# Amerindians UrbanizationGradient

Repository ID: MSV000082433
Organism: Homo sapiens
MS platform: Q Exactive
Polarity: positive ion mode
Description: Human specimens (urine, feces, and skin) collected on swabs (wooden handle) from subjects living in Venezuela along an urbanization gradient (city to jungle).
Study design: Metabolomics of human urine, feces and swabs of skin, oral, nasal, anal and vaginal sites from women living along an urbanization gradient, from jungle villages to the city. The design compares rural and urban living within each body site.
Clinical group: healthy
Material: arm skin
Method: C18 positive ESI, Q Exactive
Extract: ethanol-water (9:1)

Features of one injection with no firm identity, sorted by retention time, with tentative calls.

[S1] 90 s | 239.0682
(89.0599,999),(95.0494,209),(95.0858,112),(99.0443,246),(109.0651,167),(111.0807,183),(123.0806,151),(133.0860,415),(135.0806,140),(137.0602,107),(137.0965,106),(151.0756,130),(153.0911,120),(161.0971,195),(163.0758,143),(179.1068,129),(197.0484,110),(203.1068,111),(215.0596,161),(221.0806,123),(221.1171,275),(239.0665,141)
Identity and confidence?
Ion C10H16KO4+, likely [M+K]+ of C10H16O4; structure open. (p = 0.76).
Peak formulas, by exact mass: 239.0665 C10H16KO4+ (precursor); 163.0758 C10H11O2+ loss of H5KO2; 153.0911 C9H13O2+ loss of CH3KO2; 151.0756 C9H11O2+ loss of CH5KO2; 137.0965 C9H13O+; 137.0602 C8H9O2+; 135.0806 C9H11O+; 133.0860 C6H13O3+; 111.0807 C7H11O+; 109.0651 C7H9O+; 99.0443 C5H7O2+; 95.0858 C7H11+; 95.0494 C6H7O+; 89.0599 C4H9O2+

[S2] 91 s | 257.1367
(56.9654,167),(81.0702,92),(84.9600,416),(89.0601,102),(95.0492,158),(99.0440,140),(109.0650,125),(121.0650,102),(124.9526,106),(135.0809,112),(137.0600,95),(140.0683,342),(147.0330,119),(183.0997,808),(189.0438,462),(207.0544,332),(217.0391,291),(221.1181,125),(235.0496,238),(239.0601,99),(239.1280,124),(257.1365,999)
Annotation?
By mass alone: 121.0650 C8H9O+, 109.0650 C7H9O+, 89.0601 C4H9O2+, 81.0702 C6H9+. Formula: undetermined. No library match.

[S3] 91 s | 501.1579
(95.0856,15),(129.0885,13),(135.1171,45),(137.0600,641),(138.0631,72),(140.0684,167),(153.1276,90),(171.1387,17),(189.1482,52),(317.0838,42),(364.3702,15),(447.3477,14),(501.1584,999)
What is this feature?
[M+Na]+ of C20H30O13; a weak lead is Kelampayoside A, COc1cc(OC2OC(COC3OCC(O)(CO)C3O)C(O)C(O)C2O)cc(OC)c1OC or something close to it. (p = 0.63).
Structure candidates for C20H30O13 [M+Na]+, most likely first: Kelampayoside A, COc1cc(OC2OC(COC3OCC(O)(CO)C3O)C(O)C(O)C2O)cc(OC)c1OC: 14%; COc1cc(OC2OC(COC3OCC(O)C(O)C3O)C(O)C(O)C2O)cc(OC)c1OC: 4%; something else: 82%
Peak formulas, by exact mass: 501.1584 C20H30NaO13+ (precursor); 317.0838 C11H18NaO9+; 189.1482 C10H21O3+; 153.1276 C10H17O+; 137.0600 C8H9O2+; 135.1171 C10H15+

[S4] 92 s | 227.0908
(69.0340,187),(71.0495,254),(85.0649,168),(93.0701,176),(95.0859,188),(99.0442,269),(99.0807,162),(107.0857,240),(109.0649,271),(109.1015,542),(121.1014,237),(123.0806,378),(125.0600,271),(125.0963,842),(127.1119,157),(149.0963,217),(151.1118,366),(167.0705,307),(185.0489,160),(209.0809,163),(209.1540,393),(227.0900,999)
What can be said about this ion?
Precursor loses H2O to 209.0809, C2H4O2 to 167.0705. By mass alone: 125.0600 C7H9O2+, 121.1014 C9H13+, 109.1015 C8H13+, 109.0649 C7H9O+, 107.0857 C8H11+, 99.0807 C6H11O+, 95.0859 C7H11+, 93.0701 C7H9+, 85.0649 C5H9O+, 71.0495 C4H7O+, 69.0340 C4H5O+. Formula: undetermined. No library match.

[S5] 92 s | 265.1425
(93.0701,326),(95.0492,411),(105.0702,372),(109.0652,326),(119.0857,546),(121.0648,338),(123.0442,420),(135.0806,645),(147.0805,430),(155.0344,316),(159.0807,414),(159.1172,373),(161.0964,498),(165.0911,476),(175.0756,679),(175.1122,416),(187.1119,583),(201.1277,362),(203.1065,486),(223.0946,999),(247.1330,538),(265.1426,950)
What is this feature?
Precursor loses H2O to 247.1330, C3H6 to 223.0946, CH2O2 + H2O to 201.1277, C6H10O4 to 119.0857. By mass alone: 159.1172 C12H15+, 155.0344 C7H7O4+, 119.0857 C9H11+, 109.0652 C7H9O+, 105.0702 C8H9+, 93.0701 C7H9+. Formula: undetermined. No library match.

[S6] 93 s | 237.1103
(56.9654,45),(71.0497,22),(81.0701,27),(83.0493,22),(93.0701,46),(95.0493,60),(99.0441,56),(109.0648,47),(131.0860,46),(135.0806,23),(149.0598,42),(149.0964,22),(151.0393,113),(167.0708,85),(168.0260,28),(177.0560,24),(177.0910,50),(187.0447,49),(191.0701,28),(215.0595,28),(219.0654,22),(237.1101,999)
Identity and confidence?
Ion formula probably C11H18NaO4+. This spectrum alone may not be enough to confirm it. (p = 0.76).
Peak formulas, by exact mass: 237.1101 C11H18NaO4+ (precursor); 177.0910 C11H13O2+ loss of H5NaO2; 167.0708 C9H11O3+ loss of C2H7NaO; 149.0964 C10H13O+ loss of CH5NaO3; 149.0598 C9H9O2+ loss of C2H9NaO2; 135.0806 C9H11O+; 131.0860 C10H11+; 109.0648 C7H9O+; 99.0441 C5H7O2+; 95.0493 C6H7O+; 93.0701 C7H9+; 83.0493 C5H7O+; 81.0701 C6H9+; 71.0497 C4H7O+

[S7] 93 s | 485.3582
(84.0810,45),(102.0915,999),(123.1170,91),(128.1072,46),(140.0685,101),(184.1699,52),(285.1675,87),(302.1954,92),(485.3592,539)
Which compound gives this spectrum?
Likely CC1(C)CC(OC(=O)CCC(=O)OC2CC(C)(C)N(CCO)C(C)(C)C2)CC(C)(C)N1CCO (C26H48N2O6, [M+H]+). (p = 0.71).
Structure candidates for C26H48N2O6 [M+H]+, most likely first: CC1(C)CC(OC(=O)CCC(=O)OC2CC(C)(C)N(CCO)C(C)(C)C2)CC(C)(C)N1CCO: 71%; CCON1C(C)(C)CC(OC(=O)CCC(=O)OC2CC(C)(C)N(OCC)C(C)(C)C2)CC1(C)C: 4%; something else: 25%
Peak formulas, by exact mass: 485.3592 C26H49N2O6+ (precursor); 302.1954 C15H28NO5+ from *OC(=O)CCC(=O)OC1CC(C)(C)N(CCO)C(C)(C)C1; 184.1699 C11H22NO+ from *C1CC(C)(C)N(CCO)C(C)(C)C1; 128.1072 C7H14NO+; 123.1170 C9H15+; 102.0915 C5H12NO+; 84.0810 C5H10N+ tetrahydropyridinium (piperidine type)

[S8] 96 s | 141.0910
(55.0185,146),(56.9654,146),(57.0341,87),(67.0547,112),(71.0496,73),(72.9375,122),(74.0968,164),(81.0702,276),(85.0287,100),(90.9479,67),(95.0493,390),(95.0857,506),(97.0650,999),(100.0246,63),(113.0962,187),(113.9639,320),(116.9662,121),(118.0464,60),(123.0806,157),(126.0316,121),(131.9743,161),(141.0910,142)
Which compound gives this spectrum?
Ion C8H13O2+, likely [M+H]+ of C8H12O2; structure open. (p = 0.75).
Peak formulas, by exact mass: 141.0910 C8H13O2+ (precursor); 113.0962 C7H13O+ loss of CO; 97.0650 C6H9O+ loss of C2H4O; 95.0857 C7H11+ loss of CH2O2; 95.0493 C6H7O+ loss of C2H6O; 85.0287 C4H5O2+ loss of C4H8; 81.0702 C6H9+ loss of C2H4O2; 71.0496 C4H7O+ loss of C4H6O; 67.0547 C5H7+ loss of C3H6O2; 57.0341 C3H5O+ loss of C5H8O; 55.0185 C3H3O+ loss of C5H10O
